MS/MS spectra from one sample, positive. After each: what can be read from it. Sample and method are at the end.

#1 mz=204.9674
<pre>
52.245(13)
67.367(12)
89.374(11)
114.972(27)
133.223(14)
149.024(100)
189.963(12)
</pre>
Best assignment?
Reads as inorganic or metal-containing ion. This scan alone may not settle the call. The spectrum may be mixed. tR 1.6 min. Collision energy 30.

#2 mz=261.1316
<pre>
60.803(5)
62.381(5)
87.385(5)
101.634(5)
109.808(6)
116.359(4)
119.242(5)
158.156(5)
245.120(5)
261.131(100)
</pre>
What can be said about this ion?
Ion formula probably C10H22NaO6+. Another ion of the same compound would help confirm this. tR 1.6 min. Collision energy 30.

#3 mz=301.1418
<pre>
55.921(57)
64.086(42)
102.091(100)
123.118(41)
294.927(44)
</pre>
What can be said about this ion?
Ion formula C16H22NaO4+; adduct and structure open. Another ion of the same compound would help confirm this. Much of the strong signal is not assigned to this ion. tR 1.6 min. Collision energy 30.

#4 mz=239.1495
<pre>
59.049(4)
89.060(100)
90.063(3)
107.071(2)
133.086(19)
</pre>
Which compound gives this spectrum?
[M+H]+ of C10H22O6, probably pentaethylene glycol, OCCOCCOCCOCCOCCO. Likely class: Organooxygen compounds. tR 1.7 min. Collision energy 30.
Peaks:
  133.086 = C6H13O3+ from *CCOCCOCCO
  89.060 = C4H9O2+ from *CCOCCO
Ranked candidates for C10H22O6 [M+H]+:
  pentaethylene glycol, OCCOCCOCCOCCOCCO 0.89
  other 0.11

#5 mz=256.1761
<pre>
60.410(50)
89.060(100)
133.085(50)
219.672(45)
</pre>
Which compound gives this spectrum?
Ion formula probably C10H26NO6+. tR 1.6 min. Collision energy 30.
Peaks:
  133.085 = C6H13O3+
  89.060 = C4H9O2+
Ranked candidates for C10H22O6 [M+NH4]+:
  pentaethylene glycol, OCCOCCOCCOCCOCCO 0.11
  other 0.89

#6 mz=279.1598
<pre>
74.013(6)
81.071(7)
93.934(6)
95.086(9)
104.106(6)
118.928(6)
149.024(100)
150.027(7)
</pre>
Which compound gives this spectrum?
[M+H]+ of C16H22O4; a weak lead is Dibutyl phthalate, CCCCOC(=O)c1ccccc1C(=O)OCCCC or something close to it. Likely class: Benzene and substituted derivatives. tR 1.6 min. Collision energy 30.
Peaks:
  149.024 = C8H5O3+
  95.086 = C7H11+
  81.071 = C6H9+
Ranked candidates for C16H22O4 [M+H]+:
  Dibutyl phthalate, CCCCOC(=O)c1ccccc1C(=O)OCCCC 0.65
  Diisobutyl phthalate, CC(C)COC(=O)c1ccccc1C(=O)OCC(C)C 0.08
  other 0.27

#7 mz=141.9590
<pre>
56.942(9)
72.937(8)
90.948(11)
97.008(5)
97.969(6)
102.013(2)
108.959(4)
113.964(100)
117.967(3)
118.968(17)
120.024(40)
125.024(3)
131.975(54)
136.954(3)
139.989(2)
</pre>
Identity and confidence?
Reads as inorganic or metal-containing ion. tR 1.6 min. Collision energy 30.

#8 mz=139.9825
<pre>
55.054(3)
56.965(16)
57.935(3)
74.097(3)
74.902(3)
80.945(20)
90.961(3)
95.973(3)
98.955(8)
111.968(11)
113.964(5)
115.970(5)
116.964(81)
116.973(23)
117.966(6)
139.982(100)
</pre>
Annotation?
Reads as inorganic or metal-containing ion. tR 1.6 min. Collision energy 30.

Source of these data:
Mass spectrometer: Thermo Orbitrap Exploris 120
Study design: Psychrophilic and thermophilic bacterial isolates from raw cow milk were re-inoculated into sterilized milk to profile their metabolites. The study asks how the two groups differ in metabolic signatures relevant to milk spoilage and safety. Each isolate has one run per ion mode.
Treatment: thermophilic isolate inoculated, 55 C for 48 hours
Method: positive ion mode
Material: sterilized milk culture
Strain: isolate FR1
Group: thermophile
Study: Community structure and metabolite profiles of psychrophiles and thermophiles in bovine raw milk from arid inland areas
